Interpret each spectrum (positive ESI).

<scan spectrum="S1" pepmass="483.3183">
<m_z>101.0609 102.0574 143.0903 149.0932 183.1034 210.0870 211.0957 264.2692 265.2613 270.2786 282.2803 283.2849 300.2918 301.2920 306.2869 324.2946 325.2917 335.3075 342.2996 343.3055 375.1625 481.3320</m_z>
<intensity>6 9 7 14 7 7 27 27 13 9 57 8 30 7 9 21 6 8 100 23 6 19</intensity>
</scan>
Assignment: Likely the lipid PE-Cer 20:0;O3 (C22H47N2O7P, [M+H]+). This scan alone may not settle the call. Confidence 0.73. tR 5.7 min.
Fragment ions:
- 342.2996 = C20H40NO3+
- 270.2786 = C17H36NO+
- 264.2692 = C18H34N+
- 211.0957 = C11H15O4+

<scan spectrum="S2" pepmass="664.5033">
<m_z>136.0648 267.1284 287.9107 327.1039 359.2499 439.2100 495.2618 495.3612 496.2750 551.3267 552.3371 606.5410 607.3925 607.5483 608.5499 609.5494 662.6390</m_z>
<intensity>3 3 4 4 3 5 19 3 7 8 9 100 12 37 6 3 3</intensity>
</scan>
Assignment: Reads as inorganic or metal-containing ion. This scan alone may not settle the call. Confidence 0.76. tR 10.7 min.

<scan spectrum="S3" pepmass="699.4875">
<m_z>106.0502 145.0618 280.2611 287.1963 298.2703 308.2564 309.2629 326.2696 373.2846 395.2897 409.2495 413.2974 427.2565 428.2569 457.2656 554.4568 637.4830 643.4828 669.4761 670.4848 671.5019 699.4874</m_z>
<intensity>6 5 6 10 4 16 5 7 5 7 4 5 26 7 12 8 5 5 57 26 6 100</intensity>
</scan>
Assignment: Neutral losses: CH2O to 669.4761. By mass alone: 106.0502 C3H8NO3+. No formula scored well. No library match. tR 10.0 min.

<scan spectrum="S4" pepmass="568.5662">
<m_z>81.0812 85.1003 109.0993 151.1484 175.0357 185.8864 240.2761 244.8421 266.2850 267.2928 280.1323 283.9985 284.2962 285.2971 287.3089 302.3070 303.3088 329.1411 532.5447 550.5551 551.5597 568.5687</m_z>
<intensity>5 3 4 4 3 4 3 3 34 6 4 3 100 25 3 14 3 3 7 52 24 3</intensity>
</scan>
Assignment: Composition C36H74NO3+; not identified further. This scan alone may not settle the call. tR 11.5 min.

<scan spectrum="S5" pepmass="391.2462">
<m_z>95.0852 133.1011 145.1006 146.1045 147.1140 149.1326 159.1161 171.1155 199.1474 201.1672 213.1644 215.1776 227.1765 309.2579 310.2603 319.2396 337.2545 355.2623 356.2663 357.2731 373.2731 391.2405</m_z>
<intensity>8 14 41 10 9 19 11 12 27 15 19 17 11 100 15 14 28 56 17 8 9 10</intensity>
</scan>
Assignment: Tentative composition C23H35O5+. This scan alone may not settle the call. tR 5.6 min.

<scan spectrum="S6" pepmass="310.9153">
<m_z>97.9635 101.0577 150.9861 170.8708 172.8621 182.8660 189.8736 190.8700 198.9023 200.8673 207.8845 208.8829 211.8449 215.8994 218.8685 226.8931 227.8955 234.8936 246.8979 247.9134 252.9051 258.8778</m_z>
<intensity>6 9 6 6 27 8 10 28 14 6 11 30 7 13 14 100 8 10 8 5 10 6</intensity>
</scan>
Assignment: Reads as inorganic or metal-containing ion. Confidence 0.65. tR 12.5 min.

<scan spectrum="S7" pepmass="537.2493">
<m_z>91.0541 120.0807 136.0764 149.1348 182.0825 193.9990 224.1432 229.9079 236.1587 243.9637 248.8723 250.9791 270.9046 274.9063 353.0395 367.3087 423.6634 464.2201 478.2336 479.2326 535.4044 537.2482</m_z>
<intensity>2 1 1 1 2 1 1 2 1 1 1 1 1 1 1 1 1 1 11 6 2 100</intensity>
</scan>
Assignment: C32H33N4O4+; most likely C32H32N4O4 as [M+H]+. No structure assigned. This scan alone may not settle the call. Confidence 0.87. tR 7.2 min.
Structure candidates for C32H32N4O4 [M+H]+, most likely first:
- CCC1=C(C)C2=CC3=NC(=CC4=NC(=CC5=NC(=CC1=N2)C(C)=C5)C(C)=C4CCC(=O)O)C(CCC(=O)O)=C3C: 0.11
- CCC1=C(C)C2=NC1=CC1=NC(=CC3=NC(=CC4=NC(=C2)C(C)=C4C(=O)O)C(CCC(=O)O)=C3C)C(C)=C1CC: 0.03
- CC1=C(C)C2=NC1=CC1=NC(=CC3=NC(=CC4=NC(=C2)C(C)=C4C)C(C)=C3CCC(=O)O)C(CCC(=O)O)=C1C (in silico): 0.03
- none of these: 0.83
Fragment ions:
- 537.2482 = precursor
- 479.2326 = C31H31N2O3+
- 478.2336 = C30H30N4O2+•
- 464.2201 = C31H30NO3+
- 224.1432 = C16H18N+
- 136.0764 = C8H10NO+
- 120.0807 = C8H10N+
- 91.0541 = C7H7+

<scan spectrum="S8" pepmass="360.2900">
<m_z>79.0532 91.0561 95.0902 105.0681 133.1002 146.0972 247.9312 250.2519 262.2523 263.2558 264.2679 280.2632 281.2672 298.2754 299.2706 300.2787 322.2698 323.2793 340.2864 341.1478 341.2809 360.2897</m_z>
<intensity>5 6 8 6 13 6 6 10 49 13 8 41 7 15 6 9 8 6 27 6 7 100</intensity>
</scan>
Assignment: Tentative composition C23H38NO2+. tR 6.3 min.

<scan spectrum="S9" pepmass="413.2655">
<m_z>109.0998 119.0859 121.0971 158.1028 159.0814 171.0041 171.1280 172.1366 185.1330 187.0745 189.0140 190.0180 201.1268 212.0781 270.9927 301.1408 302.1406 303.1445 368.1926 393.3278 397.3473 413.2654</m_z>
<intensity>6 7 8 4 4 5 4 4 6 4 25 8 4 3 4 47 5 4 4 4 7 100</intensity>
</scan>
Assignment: [M+Na]+ of C24H38O4; a weak lead is Dioctyl Phthalate, CCCCCCCCOC(=O)c1ccccc1C(=O)OCCCCCCCC or something close to it. Confidence 0.58. tR 9.0 min.
Structure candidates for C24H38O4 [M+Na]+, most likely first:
- Dioctyl Phthalate, CCCCCCCCOC(=O)c1ccccc1C(=O)OCCCCCCCC: 0.58
- Diisooctyl phthalate, CC(C)CCCCCOC(=O)c1ccccc1C(=O)OCCCCCC(C)C: 0.11
- none of these: 0.31
Fragment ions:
- 413.2654 = precursor
- 301.1408 = C16H22NaO4+
- 201.1268 = C14H17O+
- 187.0745 = C12H11O2+
- 185.1330 = C14H17+
- 119.0859 = C9H11+

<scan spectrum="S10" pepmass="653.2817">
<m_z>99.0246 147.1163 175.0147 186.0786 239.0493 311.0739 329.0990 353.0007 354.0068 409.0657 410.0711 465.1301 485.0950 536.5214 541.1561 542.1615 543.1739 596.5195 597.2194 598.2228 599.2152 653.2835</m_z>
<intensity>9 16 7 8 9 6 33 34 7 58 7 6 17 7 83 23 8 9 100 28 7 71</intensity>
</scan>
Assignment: Neutral losses: C4H8 to 597.2194. By mass alone: 147.1163 C11H15+. No formula scored well. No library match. tR 8.7 min.

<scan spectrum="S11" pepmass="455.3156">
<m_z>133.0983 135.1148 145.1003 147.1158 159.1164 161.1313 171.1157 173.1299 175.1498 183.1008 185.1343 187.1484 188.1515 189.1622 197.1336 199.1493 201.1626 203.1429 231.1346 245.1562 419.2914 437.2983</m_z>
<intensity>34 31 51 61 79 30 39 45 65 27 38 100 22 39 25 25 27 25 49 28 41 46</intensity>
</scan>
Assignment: Composition C29H43O4+; not identified further. tR 5.7 min.

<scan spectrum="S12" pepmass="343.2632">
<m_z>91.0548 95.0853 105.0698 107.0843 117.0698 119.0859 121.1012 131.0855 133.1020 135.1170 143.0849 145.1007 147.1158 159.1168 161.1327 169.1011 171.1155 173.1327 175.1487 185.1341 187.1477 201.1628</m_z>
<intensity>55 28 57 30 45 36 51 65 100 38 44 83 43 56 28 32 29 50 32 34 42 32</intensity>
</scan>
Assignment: Composition C23H35O2+; not identified further. Confidence 0.99. tR 8.6 min.
Fragment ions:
- 201.1628 = C15H21+
- 187.1477 = C14H19+
- 175.1487 = C13H19+
- 173.1327 = C13H17+
- 169.1011 = C13H13+
- 161.1327 = C12H17+
- 159.1168 = C12H15+
- 147.1158 = C11H15+
- 145.1007 = C11H13+
- 143.0849 = C11H11+
- 135.1170 = C10H15+
- 131.0855 = C10H11+
- 121.1012 = C9H13+
- 119.0859 = C9H11+
- 117.0698 = C9H9+
- 105.0698 = C8H9+
- 95.0853 = C7H11+
- 91.0548 = C7H7+

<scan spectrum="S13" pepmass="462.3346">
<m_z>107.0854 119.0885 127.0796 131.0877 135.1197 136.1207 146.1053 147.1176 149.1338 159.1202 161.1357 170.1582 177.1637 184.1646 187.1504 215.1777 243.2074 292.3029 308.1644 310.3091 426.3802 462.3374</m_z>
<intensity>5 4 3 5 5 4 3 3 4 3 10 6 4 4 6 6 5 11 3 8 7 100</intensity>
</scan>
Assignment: By mass alone: 107.0854 C8H11+. No formula scored well. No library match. tR 6.8 min.

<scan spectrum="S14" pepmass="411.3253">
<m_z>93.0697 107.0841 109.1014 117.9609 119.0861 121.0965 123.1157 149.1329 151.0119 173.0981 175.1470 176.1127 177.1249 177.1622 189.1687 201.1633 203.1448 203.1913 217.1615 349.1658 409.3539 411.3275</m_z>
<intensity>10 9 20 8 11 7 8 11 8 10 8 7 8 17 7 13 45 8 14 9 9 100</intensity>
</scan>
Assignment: Tentative composition C28H43O2+. tR 7.5 min.

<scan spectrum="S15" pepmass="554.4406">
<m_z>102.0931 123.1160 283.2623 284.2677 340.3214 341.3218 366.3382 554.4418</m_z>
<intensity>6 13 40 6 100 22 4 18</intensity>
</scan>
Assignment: Composition C32H60NO6+; not identified further. This scan alone may not settle the call. Confidence 0.94. tR 7.5 min.
Fragment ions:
- 554.4418 = precursor
- 340.3214 = C21H42NO2+
- 283.2623 = C18H35O2+
- 123.1160 = C9H15+

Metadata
Organism or sample type: Mus musculus
Instrument: impact
This injection: health: healthy; material: caecum tissue; extract: methanol-water (1:1); method: C18 RP-UHPLC, Bruker Maxis Impact, positive ESI
Study: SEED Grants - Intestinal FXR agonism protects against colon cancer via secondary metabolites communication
